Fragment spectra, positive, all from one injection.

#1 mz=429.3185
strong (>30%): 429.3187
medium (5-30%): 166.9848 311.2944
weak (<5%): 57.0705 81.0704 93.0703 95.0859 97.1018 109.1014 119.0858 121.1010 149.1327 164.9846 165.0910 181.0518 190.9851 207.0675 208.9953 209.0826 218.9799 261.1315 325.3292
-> Low-mass fragments fit 109.1014 C8H13+, 95.0859 C7H11+, 93.0703 C7H9+, 81.0704 C6H9+. Observed at 6.6 min.

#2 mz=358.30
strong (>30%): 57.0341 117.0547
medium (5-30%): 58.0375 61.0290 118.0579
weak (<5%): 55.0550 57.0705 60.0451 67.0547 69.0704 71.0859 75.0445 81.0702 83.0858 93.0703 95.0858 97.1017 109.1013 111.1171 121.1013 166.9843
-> Low-mass fragments fit 117.0547 C5H9O3+, 61.0290 C2H5O2+. Observed at 6.6 min.

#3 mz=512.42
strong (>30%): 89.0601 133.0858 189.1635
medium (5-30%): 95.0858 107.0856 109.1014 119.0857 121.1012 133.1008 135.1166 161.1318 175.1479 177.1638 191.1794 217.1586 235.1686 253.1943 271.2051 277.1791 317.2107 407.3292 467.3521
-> Low-mass fragments fit 135.1166 C10H15+, 133.1008 C10H13+, 133.0858 C6H13O3+, 119.0857 C9H11+, 109.1014 C8H13+, 107.0856 C8H11+, 95.0858 C7H11+, 89.0601 C4H9O2+. Commonly read as 133.0858 (polyethylene glycol unit), 89.0601 (polyethylene glycol unit), though other structures fit. Observed at 6.6 min.

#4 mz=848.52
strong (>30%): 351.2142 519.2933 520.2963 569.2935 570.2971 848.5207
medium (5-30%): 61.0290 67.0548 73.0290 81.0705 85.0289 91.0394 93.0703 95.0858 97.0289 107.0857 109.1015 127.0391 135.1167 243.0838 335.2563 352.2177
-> C45H76NaO13+; most likely C45H76O13 as [M+Na]+. No structure assigned. The selected precursor is its M+1 isotope peak. (p = 0.72). Observed at 6.6 min.

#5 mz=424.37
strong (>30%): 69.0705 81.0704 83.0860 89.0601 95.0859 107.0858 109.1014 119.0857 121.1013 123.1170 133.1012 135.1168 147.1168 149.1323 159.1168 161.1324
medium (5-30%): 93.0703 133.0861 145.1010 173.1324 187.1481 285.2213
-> Low-mass fragments fit 173.1324 C13H17+, 161.1324 C12H17+, 159.1168 C12H15+, 149.1323 C11H17+, 147.1168 C11H15+, 145.1010 C11H13+, 135.1168 C10H15+, 133.1012 C10H13+, 133.0861 C6H13O3+, 123.1170 C9H15+, 119.0857 C9H11+, 109.1014 C8H13+, 107.0858 C8H11+, 95.0859 C7H11+, 93.0703 C7H9+, 89.0601 C4H9O2+, 83.0860 C6H11+, 81.0704 C6H9+, 69.0705 C5H9+. Commonly read as 133.0861 (polyethylene glycol unit), 89.0601 (polyethylene glycol unit), though other structures fit. Observed at 6.6 min.

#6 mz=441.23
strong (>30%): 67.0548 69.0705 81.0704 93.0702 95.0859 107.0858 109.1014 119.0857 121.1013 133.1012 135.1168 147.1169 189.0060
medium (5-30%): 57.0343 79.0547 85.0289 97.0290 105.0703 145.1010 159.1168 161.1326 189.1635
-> Low-mass fragments fit 161.1326 C12H17+, 159.1168 C12H15+, 147.1169 C11H15+, 145.1010 C11H13+, 135.1168 C10H15+, 133.1012 C10H13+, 119.0857 C9H11+, 109.1014 C8H13+, 107.0858 C8H11+, 105.0703 C8H9+, 97.0290 C5H5O2+, 95.0859 C7H11+, 93.0702 C7H9+, 85.0289 C4H5O2+, 81.0704 C6H9+, 79.0547 C6H7+, 69.0705 C5H9+, 67.0548 C5H7+. Observed at 6.6 min.

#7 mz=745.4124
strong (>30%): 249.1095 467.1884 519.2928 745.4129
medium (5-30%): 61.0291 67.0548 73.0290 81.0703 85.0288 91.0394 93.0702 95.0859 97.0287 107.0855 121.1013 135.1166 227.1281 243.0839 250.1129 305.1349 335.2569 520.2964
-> Low-mass fragments fit 135.1166 C10H15+, 107.0855 C8H11+, 97.0287 C5H5O2+, 95.0859 C7H11+, 93.0702 C7H9+, 91.0394 C3H7O3+, 85.0288 C4H5O2+, 81.0703 C6H9+, 73.0290 C3H5O2+, 67.0548 C5H7+. Observed at 6.7 min.

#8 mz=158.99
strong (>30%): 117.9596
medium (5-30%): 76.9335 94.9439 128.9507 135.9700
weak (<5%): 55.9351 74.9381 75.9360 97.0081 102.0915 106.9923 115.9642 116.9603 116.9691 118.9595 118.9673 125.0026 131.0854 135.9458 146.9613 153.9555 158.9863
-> Likely inorganic or metal-containing ion. (p = 0.80). Observed at 6.7 min.

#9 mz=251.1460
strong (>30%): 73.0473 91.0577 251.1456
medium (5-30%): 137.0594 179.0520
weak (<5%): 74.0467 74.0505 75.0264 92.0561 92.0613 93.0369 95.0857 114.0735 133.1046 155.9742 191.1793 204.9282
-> Likely metal adduct ion. (p = 0.86). Observed at 6.7 min.

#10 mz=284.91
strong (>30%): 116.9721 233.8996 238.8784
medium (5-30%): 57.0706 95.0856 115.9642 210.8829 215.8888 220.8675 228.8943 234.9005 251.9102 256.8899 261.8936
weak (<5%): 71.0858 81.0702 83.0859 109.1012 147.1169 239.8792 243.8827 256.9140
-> Likely inorganic or metal-containing ion. (p = 0.80). Observed at 6.7 min.

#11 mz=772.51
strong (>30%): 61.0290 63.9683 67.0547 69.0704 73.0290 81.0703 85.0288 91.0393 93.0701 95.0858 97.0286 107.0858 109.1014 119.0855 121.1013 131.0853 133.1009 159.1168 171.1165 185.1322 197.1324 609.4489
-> Low-mass fragments fit 171.1165 C13H15+, 159.1168 C12H15+, 133.1009 C10H13+, 131.0853 C10H11+, 119.0855 C9H11+, 109.1014 C8H13+, 107.0858 C8H11+, 97.0286 C5H5O2+, 95.0858 C7H11+, 93.0701 C7H9+, 91.0393 C3H7O3+, 85.0288 C4H5O2+, 81.0703 C6H9+, 73.0290 C3H5O2+, 69.0704 C5H9+, 67.0547 C5H7+, 61.0290 C2H5O2+. Observed at 6.7 min.

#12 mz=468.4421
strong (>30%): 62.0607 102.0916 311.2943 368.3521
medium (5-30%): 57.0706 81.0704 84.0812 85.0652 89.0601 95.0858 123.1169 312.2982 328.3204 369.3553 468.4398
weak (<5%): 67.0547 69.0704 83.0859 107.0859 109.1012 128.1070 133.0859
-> Low-mass fragments fit 123.1169 C9H15+, 102.0916 C5H12NO+, 95.0858 C7H11+, 89.0601 C4H9O2+, 85.0652 C5H9O+, 84.0812 C5H10N+, 81.0704 C6H9+. Commonly read as 89.0601 (polyethylene glycol unit), though other structures fit. Observed at 6.7 min.

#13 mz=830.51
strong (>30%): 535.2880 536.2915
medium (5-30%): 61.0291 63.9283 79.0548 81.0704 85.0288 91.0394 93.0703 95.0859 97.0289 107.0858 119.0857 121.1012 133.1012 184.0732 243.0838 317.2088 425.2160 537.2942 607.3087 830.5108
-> Low-mass fragments fit 133.1012 C10H13+, 119.0857 C9H11+, 107.0858 C8H11+, 97.0289 C5H5O2+, 95.0859 C7H11+, 93.0703 C7H9+, 91.0394 C3H7O3+, 85.0288 C4H5O2+, 81.0704 C6H9+, 79.0548 C6H7+. Observed at 6.7 min.

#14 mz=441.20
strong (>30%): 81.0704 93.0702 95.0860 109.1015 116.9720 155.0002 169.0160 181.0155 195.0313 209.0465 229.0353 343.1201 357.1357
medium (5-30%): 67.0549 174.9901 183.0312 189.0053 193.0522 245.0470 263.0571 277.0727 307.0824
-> Low-mass fragments fit 109.1015 C8H13+, 95.0860 C7H11+, 93.0702 C7H9+, 81.0704 C6H9+. Observed at 6.7 min.

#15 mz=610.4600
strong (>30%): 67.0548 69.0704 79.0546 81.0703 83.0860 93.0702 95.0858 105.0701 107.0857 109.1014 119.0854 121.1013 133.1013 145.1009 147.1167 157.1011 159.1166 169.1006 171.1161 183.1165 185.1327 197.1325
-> Low-mass fragments fit 159.1166 C12H15+, 157.1011 C12H13+, 147.1167 C11H15+, 145.1009 C11H13+, 133.1013 C10H13+, 119.0854 C9H11+, 109.1014 C8H13+, 107.0857 C8H11+, 105.0701 C8H9+, 95.0858 C7H11+, 93.0702 C7H9+, 83.0860 C6H11+, 81.0703 C6H9+, 79.0546 C6H7+, 69.0704 C5H9+, 67.0548 C5H7+. Observed at 6.8 min.

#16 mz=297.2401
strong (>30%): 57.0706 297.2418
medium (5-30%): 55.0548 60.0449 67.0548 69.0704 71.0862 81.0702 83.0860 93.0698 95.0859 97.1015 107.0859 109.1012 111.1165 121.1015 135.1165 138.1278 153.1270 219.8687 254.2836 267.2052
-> Low-mass fragments fit 97.1015 C7H13+, 95.0859 C7H11+, 93.0698 C7H9+, 83.0860 C6H11+, 81.0702 C6H9+, 69.0704 C5H9+, 67.0548 C5H7+, 60.0449 C2H6NO+, 55.0548 C4H7+. Observed at 6.8 min.

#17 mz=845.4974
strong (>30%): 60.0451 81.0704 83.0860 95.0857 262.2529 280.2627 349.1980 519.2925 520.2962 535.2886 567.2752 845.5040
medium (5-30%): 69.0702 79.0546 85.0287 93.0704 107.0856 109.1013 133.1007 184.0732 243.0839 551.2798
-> Low-mass fragments fit 133.1007 C10H13+, 109.1013 C8H13+, 107.0856 C8H11+, 95.0857 C7H11+, 93.0704 C7H9+, 85.0287 C4H5O2+, 83.0860 C6H11+, 81.0704 C6H9+, 79.0546 C6H7+, 69.0702 C5H9+. Observed at 6.8 min.

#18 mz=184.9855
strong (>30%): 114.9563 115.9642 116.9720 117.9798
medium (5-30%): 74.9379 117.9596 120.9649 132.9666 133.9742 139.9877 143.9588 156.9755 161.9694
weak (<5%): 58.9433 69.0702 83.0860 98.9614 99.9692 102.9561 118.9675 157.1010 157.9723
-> Likely inorganic or metal-containing ion. (p = 0.80). Observed at 6.8 min.

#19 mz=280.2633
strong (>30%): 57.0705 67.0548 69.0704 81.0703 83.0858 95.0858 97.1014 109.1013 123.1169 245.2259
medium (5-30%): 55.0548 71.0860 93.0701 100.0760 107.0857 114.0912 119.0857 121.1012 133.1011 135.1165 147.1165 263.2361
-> Low-mass fragments fit 135.1165 C10H15+, 123.1169 C9H15+, 114.0912 C6H12NO+, 109.1013 C8H13+, 107.0857 C8H11+, 100.0760 C5H10NO+, 97.1014 C7H13+, 95.0858 C7H11+, 93.0701 C7H9+, 83.0858 C6H11+, 81.0703 C6H9+, 71.0860 C5H11+, 69.0704 C5H9+, 67.0548 C5H7+, 55.0548 C4H7+. Observed at 6.8 min.

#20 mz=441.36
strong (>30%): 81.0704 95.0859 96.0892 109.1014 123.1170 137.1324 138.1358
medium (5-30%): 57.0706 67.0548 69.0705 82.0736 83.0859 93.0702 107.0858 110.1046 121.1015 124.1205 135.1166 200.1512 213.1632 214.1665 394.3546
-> Low-mass fragments fit 137.1324 C10H17+, 135.1166 C10H15+, 123.1170 C9H15+, 109.1014 C8H13+, 107.0858 C8H11+, 95.0859 C7H11+, 93.0702 C7H9+, 83.0859 C6H11+, 81.0704 C6H9+, 67.0548 C5H7+. Observed at 6.8 min.

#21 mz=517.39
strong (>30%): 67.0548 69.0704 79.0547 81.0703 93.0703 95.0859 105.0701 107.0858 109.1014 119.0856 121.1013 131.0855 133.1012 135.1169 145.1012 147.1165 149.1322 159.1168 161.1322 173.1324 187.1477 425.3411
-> Low-mass fragments fit 173.1324 C13H17+, 161.1322 C12H17+, 159.1168 C12H15+, 149.1322 C11H17+, 147.1165 C11H15+, 145.1012 C11H13+, 135.1169 C10H15+, 133.1012 C10H13+, 131.0855 C10H11+, 119.0856 C9H11+, 109.1014 C8H13+, 107.0858 C8H11+, 105.0701 C8H9+, 95.0859 C7H11+, 93.0703 C7H9+, 81.0703 C6H9+, 79.0547 C6H7+, 69.0704 C5H9+, 67.0548 C5H7+. Observed at 6.8 min.

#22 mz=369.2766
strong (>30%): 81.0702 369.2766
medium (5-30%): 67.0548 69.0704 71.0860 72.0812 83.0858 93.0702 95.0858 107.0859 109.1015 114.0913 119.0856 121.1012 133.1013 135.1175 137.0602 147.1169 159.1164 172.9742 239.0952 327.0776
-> Low-mass fragments fit 147.1169 C11H15+, 137.0602 C8H9O2+, 135.1175 C10H15+, 133.1013 C10H13+, 119.0856 C9H11+, 114.0913 C6H12NO+, 109.1015 C8H13+, 107.0859 C8H11+, 95.0858 C7H11+, 93.0702 C7H9+, 83.0858 C6H11+, 81.0702 C6H9+, 72.0812 C4H10N+, 71.0860 C5H11+, 69.0704 C5H9+, 67.0548 C5H7+. Observed at 6.8 min.

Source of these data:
Organism: Euphorbiaceae
Instrument: Q-Exactive Plus
Study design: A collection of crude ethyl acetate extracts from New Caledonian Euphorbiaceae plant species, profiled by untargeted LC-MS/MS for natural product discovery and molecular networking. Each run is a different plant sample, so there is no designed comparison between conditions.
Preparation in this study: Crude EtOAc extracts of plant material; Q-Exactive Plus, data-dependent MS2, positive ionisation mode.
Setting: New Caledonia
Extract: ethyl acetate
Material: plant crude extract
Method: Q-Exactive Plus, ddMS2, positive mode
Title: New Caledonian Euphorbiaceae part1
